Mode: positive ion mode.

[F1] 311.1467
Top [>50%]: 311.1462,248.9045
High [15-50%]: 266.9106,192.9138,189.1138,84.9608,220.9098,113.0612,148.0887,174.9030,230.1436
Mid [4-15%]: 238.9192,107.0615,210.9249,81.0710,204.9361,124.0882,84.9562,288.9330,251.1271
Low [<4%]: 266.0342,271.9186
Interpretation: Tentative composition C14H24NaO6+. This scan alone may not settle the call. Some main peaks are unassigned, so the spectrum may be mixed. RT = 269 s

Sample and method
Organism or sample type: Zea mays
Acquired on: Q-Exactive
Preparation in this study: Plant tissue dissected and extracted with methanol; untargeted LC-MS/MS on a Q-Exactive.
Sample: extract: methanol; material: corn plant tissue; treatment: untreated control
Study: Corn-Bacillus Interaction V
Tags: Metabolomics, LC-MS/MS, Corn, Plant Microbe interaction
